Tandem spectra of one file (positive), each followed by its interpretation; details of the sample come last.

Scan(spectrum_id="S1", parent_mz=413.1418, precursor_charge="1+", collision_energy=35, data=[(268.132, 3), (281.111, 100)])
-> Tentatively N6-Threonylcarbamoyladenosine, CC(O)C(NC(=O)Nc1ncnc2c1ncn2C1OC(CO)C(O)C1O)C(=O)O or a related isomer (C15H20N6O8, [M+H]+). This scan alone may not settle the call. Eluted at 1944 s.
Ranked candidates for C15H20N6O8 [M+H]+: N6-Threonylcarbamoyladenosine, CC(O)C(NC(=O)Nc1ncnc2c1ncn2C1OC(CO)C(O)C1O)C(=O)O, p=0.32; something else, p=0.68

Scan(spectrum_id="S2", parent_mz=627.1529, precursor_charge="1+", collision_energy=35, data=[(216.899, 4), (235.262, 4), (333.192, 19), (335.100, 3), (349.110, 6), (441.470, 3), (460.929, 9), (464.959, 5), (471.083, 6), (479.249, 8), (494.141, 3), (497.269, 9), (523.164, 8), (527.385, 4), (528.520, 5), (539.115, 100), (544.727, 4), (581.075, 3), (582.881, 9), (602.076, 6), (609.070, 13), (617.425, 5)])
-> Tentative formulas, best first: C31H31O12S+ (score 0.09, explains 37%). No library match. Eluted at 1740 s.

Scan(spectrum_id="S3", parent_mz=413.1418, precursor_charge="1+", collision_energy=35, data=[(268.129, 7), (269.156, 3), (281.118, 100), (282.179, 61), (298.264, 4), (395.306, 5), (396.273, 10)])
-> Best ion formula, uncertain: C15H21N6O8+. This scan alone may not settle the call. Eluted at 1950 s.

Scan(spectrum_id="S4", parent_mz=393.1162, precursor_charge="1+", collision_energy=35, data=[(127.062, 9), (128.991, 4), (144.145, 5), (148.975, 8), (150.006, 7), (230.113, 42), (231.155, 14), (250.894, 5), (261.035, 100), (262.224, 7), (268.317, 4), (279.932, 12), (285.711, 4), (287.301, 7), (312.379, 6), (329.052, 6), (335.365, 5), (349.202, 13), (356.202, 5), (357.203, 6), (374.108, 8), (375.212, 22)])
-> Tentative formulas, best first: C13H22N4O8P+ (score 0.13, explains 41%). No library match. Eluted at 1661 s.

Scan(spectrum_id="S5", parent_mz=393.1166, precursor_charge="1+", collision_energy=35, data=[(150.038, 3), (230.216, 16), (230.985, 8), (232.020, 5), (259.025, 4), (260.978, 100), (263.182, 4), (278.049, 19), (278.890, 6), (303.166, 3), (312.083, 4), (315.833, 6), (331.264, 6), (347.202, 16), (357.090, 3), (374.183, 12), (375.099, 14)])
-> Tentative formulas, best first: C13H22N4O8P+ (score 0.10, explains 47%). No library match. Eluted at 1686 s.

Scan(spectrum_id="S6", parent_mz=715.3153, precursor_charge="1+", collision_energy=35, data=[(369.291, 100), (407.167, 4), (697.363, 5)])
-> Tentative formulas, best first: C27H56O19P+ (score 0.51, explains 59%). Top candidate: [M+H]+ of C27H55O19P. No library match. Eluted at 1911 s.

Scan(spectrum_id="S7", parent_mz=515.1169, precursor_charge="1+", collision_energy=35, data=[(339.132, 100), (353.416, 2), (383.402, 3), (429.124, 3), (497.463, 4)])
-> Tentative formulas, best first: C19H24N4O11P+ (score 0.35, explains 58%). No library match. Eluted at 1821 s.

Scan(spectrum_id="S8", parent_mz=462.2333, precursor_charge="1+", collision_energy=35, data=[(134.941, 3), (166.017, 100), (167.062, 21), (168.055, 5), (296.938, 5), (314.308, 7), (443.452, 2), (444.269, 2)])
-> Tentative formulas, best first: C25H37ClN3OS+ (score 0.12, explains 68%). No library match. Eluted at 1732 s.

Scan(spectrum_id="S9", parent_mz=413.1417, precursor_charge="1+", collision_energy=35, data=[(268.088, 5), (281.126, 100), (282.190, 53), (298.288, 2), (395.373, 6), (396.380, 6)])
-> Tentatively N6-Threonylcarbamoyladenosine, CC(O)C(NC(=O)Nc1ncnc2c1ncn2C1OC(CO)C(O)C1O)C(=O)O (C15H20N6O8, [M+H]+). This scan alone may not settle the call. Eluted at 1953 s.
Ranked candidates for C15H20N6O8 [M+H]+: N6-Threonylcarbamoyladenosine, CC(O)C(NC(=O)Nc1ncnc2c1ncn2C1OC(CO)C(O)C1O)C(=O)O, p=0.61; something else, p=0.39

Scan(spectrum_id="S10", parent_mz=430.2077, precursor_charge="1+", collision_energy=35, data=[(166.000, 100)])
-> No formula scored well. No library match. Eluted at 1698 s.

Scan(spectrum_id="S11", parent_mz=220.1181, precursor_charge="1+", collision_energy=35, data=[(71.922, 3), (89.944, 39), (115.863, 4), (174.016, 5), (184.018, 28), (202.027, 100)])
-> Best ion formula, uncertain: C9H18NO5+. Much of the strong signal is not assigned to this ion. Eluted at 1784 s.

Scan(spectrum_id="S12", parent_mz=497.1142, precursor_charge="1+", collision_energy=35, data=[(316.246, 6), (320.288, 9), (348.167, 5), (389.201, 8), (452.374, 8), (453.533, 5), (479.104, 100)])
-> Mass differences fit H2O to 479.104. Tentative formulas, best first: C18H25O16+ (score 0.72, explains 39%). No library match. Eluted at 1748 s.

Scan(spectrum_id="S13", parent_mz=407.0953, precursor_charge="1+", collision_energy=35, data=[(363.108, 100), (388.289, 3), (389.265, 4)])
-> Tentative formulas, best first: C11H23N2O12S+ (score 0.34, explains 72%); C19H19O10+ (score 0.09, explains 58%). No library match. Eluted at 1902 s.

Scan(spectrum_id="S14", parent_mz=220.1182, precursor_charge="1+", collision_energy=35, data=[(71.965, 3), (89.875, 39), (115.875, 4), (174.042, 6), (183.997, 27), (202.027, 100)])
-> Best ion formula, uncertain: C9H18NO5+. This scan alone may not settle the call. Much of the strong signal is not assigned to this ion. Eluted at 1808 s.

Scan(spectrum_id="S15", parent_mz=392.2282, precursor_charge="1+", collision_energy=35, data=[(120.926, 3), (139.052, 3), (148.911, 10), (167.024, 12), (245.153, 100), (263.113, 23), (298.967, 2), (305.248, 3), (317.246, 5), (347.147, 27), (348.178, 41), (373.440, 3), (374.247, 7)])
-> Tentative formulas, best first: C18H34NO8+ (score 0.48, explains 42%). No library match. Eluted at 1906 s.

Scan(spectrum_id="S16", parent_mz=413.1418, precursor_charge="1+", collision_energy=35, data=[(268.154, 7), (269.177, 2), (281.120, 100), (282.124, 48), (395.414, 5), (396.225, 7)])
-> Tentatively N6-Threonylcarbamoyladenosine, CC(O)C(NC(=O)Nc1ncnc2c1ncn2C1OC(CO)C(O)C1O)C(=O)O (C15H20N6O8, [M+H]+). This scan alone may not settle the call. Eluted at 1948 s.
Peak assignments: 281.120 = C7H17N6O6+
Ranked candidates for C15H20N6O8 [M+H]+: N6-Threonylcarbamoyladenosine, CC(O)C(NC(=O)Nc1ncnc2c1ncn2C1OC(CO)C(O)C1O)C(=O)O, p=0.61; something else, p=0.39

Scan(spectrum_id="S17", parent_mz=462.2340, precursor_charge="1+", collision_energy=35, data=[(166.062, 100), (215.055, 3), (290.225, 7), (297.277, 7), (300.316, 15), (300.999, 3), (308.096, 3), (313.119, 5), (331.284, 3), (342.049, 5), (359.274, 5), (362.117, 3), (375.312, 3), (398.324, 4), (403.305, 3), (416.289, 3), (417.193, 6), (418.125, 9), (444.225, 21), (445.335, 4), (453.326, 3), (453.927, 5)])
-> Tentative formulas, best first: C20H37N3O7P+ (score 0.35, explains 47%). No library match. Eluted at 1699 s.

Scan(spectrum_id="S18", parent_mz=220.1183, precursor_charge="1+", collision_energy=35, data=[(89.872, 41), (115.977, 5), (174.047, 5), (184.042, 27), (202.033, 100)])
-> Best ion formula, uncertain: C9H18NO5+. This scan alone may not settle the call. Much of the strong signal is not assigned to this ion. Eluted at 1781 s.

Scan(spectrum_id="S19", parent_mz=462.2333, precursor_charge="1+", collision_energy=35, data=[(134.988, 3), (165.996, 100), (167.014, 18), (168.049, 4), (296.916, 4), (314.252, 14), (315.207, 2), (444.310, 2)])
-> Tentative formulas, best first: C25H37ClN3OS+ (score 0.10, explains 80%). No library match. Eluted at 1730 s.

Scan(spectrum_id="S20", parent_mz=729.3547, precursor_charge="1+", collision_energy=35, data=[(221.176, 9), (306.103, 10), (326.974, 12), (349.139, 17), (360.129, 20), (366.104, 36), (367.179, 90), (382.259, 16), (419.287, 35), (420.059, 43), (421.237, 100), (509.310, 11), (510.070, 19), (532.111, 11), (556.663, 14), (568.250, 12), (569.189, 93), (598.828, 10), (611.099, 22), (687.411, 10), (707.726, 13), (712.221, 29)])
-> Tentative formulas, best first: C40H52F3N2O5S+ (score 0.13, explains 69%). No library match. Eluted at 1779 s.

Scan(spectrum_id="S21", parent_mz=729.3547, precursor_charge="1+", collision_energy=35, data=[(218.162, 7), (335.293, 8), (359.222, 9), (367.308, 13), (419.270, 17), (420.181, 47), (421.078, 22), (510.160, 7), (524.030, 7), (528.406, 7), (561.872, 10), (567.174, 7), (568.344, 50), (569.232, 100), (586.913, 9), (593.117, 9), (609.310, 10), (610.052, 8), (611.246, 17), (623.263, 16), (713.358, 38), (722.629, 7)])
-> Tentative formulas, best first: C40H52F3N2O5S+ (score 0.14, explains 79%). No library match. Eluted at 1777 s.

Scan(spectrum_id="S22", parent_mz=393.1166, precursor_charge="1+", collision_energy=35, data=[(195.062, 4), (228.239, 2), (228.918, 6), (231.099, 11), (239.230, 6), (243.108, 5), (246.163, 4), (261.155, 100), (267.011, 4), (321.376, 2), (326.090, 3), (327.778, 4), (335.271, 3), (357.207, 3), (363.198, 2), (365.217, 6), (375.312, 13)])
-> Tentative formulas, best first: C13H22N4O8P+ (score 0.25, explains 39%). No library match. Eluted at 1688 s.

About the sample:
Listed for the study as a whole: Petroselinum crispum, blank sample
MS platform: LTQ-FT (Thermo Fisher Scientific)
Sample metadata: cultivar: Paramount; tissue: shoot; treatment: cultivation shelf grown; organism: Petroselinum crispum
Title: LC-MS analysis of parsley
